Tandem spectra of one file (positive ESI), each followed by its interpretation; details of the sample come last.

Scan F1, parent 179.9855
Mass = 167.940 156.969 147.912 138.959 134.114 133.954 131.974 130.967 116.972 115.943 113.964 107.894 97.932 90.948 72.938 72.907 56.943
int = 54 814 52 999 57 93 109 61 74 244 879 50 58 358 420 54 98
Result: Likely iron adduct ion: FeC5H6N3O+. (p = 0.94). Retention 1279 s.

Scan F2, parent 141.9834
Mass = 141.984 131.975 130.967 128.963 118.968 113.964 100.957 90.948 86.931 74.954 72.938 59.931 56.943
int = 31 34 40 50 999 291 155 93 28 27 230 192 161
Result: Likely inorganic or metal-containing ion. (p = 0.80). Retention 1360 s.

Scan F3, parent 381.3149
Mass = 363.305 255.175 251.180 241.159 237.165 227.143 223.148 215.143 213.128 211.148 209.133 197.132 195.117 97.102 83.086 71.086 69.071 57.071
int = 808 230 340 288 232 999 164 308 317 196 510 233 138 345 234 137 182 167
label = - [C18H23O+] [C19H23+] - [C18H21+] - [C17H19+] [C15H19O+] [C15H17O+] [C16H19+] [C16H17+] - [C15H15+] [C7H13+] [C6H11+] [C5H11+] [C5H9+] [C4H9+]
Result: Composition C27H41O+; not identified further. (p = 0.99). Retention 1312 s.

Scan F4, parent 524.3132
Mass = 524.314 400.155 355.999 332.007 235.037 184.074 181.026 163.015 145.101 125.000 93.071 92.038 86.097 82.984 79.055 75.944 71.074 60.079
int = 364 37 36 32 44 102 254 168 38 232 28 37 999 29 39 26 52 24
label = [C28H47NO6P+ precursor] - - - [C8H12O6P+] [C5H15NO4P+] [C5H10O5P+] [C5H8O4P+] - [C2H6O4P+] - - [C5H12N+] - - - - -
Result: Ion formula probably C28H47NO6P+. (p = 0.61). Retention 1374 s.
Chance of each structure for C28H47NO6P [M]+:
CCC=CCC=CCC=CCC=CCC=CCCCC(=O)OC=CCOP(=O)(O)OCC[N+](C)(C)C, p=0.24
something else, p=0.76

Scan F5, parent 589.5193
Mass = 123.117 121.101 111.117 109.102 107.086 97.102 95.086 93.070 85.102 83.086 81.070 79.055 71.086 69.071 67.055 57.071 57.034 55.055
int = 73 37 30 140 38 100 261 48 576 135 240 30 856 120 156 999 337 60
label = [C9H15+] - - [C8H13+] - [C7H13+] [C7H11+] [C7H9+] [C6H13+] [C6H11+] [C6H9+] - [C5H11+] [C5H9+] [C5H7+] [C4H9+] [C3H5O+] [C4H7+]
Result: C38H69O4+; most likely C38H70O5 as [M+H-H2O]+. No structure assigned. Likely class: Glycerolipids. (p = 0.88). Retention 1322 s.

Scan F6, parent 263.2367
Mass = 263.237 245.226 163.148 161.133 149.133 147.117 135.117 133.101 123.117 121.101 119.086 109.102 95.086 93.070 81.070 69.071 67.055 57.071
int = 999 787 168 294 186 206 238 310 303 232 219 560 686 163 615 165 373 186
label = [C18H31O+ precursor] - [C12H19+] [C12H17+] [C11H17+] [C11H15+] [C10H15+] [C10H13+] [C9H15+] [C9H13+] [C9H11+] [C8H13+] [C7H11+] [C7H9+] [C6H9+] [C5H9+] [C5H7+] [C4H9+]
Result: Composition C18H31O+; not identified further. Likely class: Fatty Acyls. (p = 1.00). Retention 1292 s.

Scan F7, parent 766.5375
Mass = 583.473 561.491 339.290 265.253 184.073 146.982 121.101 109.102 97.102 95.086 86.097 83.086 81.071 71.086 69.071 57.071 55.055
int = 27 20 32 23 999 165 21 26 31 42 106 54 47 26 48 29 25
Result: Low-mass fragments fit 86.097 C5H12N+, 83.086 C6H11+. No confident formula. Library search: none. Retention 1309 s.

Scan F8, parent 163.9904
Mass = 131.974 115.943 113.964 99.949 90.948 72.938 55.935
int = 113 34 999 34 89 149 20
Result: Likely inorganic or metal-containing ion. (p = 0.80). Retention 1401 s.

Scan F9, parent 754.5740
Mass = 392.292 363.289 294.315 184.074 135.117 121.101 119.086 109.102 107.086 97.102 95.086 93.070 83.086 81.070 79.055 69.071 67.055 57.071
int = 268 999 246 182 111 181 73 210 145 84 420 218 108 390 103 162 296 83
label = - - - [C5H15NO4P+] [C10H15+] [C9H13+] [C9H11+] [C8H13+] [C8H11+] [C7H13+] [C7H11+] [C7H9+] [C6H11+] [C6H9+] [C6H7+] [C5H9+] [C5H7+] [C4H9+]
Result: Composition C43H81NO7P+; not identified further. Likely class: Glycerophospholipids. (p = 1.00). Retention 1282 s.

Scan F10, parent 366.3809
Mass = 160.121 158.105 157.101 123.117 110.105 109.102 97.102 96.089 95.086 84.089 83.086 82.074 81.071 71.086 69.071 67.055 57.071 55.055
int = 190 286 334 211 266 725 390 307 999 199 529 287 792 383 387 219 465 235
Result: Low-mass fragments fit 157.101 C12H13+, 123.117 C9H15+, 109.102 C8H13+, 97.102 C7H13+, 95.086 C7H11+, 83.086 C6H11+, 81.071 C6H9+, 71.086 C5H11+, 69.071 C5H9+, 67.055 C5H7+, 57.071 C4H9+. No confident formula. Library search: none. Retention 1391 s.

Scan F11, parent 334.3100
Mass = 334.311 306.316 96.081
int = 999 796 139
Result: Composition C22H40NO+; not identified further. Retention 1284 s.

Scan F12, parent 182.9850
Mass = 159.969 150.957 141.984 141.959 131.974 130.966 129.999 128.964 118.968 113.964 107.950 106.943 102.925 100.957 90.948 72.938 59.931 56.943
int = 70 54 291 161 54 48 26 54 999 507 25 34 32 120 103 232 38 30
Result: Likely inorganic or metal-containing ion. (p = 0.80). Retention 1369 s.

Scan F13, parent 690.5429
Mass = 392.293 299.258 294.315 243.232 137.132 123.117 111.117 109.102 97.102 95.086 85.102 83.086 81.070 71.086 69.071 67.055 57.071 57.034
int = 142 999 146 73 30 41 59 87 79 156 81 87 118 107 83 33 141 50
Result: Composition C38H77NO7P+; not identified further. Retention 1281 s.

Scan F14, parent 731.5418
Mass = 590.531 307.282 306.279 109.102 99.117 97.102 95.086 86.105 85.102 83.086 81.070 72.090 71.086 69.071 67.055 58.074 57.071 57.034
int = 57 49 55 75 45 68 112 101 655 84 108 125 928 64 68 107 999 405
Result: Composition C40H77NO8P+; not identified further. The selected precursor is its M+1 isotope peak. (p = 0.93). Retention 1342 s.

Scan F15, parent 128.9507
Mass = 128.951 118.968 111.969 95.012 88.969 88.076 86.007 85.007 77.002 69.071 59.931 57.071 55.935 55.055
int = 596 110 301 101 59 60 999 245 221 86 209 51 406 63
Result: No confident formula. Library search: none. Retention 1297 s.

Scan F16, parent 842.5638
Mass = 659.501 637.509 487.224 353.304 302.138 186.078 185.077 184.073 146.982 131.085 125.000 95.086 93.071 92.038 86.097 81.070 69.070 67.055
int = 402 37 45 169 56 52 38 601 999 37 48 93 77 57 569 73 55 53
label = [C35H73NaO7P+] - [C25H37NaO6P+] [C20H42NaO3+] - - - - [C2H5NaO4P+] - - [C7H11+] [C7H9+] - [C5H12N+] [C6H9+] [C5H9+] [C5H7+]
Result: C47H82NNaO8P+; most likely C47H82NO8P as [M+Na]+. No structure assigned. Likely class: Glycerophospholipids. (p = 0.81). Retention 1355 s.

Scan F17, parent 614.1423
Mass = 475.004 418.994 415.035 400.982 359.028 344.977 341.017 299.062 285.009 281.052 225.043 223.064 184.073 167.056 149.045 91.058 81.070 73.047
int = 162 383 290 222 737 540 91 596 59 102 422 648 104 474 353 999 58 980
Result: Low-mass fragments fit 149.045 C5H9O5+, 81.070 C6H9+. No confident formula. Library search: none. Retention 1298 s.

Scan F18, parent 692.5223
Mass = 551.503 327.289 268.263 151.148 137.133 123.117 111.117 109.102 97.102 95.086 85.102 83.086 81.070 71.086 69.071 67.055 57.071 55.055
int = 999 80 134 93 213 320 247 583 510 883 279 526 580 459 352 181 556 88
label = - - - [C11H19+] [C10H17+] [C9H15+] [C8H15+] [C8H13+] [C7H13+] [C7H11+] [C6H13+] [C6H11+] [C6H9+] [C5H11+] [C5H9+] [C5H7+] [C4H9+] [C4H7+]
Result: Composition C37H75NO8P+; not identified further. Likely class: Glycerophospholipids. (p = 1.00). Retention 1372 s.

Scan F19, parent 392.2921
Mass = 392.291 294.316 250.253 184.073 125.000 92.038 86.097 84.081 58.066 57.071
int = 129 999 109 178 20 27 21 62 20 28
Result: Losses from the precursor: H3PO4 to 294.316. Low-mass fragments fit 84.081 C5H10N+. No confident formula. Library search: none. Retention 1279 s.

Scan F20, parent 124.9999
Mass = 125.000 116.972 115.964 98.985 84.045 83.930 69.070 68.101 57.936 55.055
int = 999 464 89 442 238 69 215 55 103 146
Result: Composition C2H6O4P+; not identified further. May be an in-source fragment. Retention 1291 s.

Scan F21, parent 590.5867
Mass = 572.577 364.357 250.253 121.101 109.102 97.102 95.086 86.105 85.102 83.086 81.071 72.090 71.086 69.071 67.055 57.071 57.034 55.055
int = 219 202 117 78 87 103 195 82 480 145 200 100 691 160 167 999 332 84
label = - - [C17H32N+] [C9H13+] [C8H13+] [C7H13+] [C7H11+] - [C6H13+] [C6H11+] [C6H9+] - [C5H11+] [C5H9+] [C5H7+] [C4H9+] [C3H5O+] [C4H7+]
Result: Ion formula probably C39H76NO2+. (p = 0.83). Retention 1348 s.

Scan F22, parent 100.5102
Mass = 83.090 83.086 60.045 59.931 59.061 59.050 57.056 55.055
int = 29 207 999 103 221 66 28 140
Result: No confident formula. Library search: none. Retention 1370 s.

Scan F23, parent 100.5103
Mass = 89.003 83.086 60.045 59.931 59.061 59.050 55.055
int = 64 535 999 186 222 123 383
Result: No confident formula. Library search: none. Retention 1336 s.

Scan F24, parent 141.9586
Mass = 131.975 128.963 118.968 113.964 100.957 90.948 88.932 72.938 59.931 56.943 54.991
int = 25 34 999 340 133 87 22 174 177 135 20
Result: Likely inorganic or metal-containing ion. (p = 0.80). Retention 1360 s.

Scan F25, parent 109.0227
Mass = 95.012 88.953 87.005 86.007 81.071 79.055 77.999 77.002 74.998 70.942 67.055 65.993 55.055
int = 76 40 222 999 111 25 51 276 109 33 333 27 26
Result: No confident formula. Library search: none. Retention 1298 s.

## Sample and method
Source: Caenorhabditis elegans
MS platform: Q Exactive HF
Preparation in this study: Methanol extraction of lyophilized worm pellets or spent medium; Vanquish UHPLC, Hypersil GOLD C18, water-acetonitrile with 0.1% formic acid; Q Exactive HF, positive mode, MS2 acquisition.
Method: MS2 acquisition: top5
Material: worm body (endo-metabolome)
Genotype: glo-1 null mutant
Data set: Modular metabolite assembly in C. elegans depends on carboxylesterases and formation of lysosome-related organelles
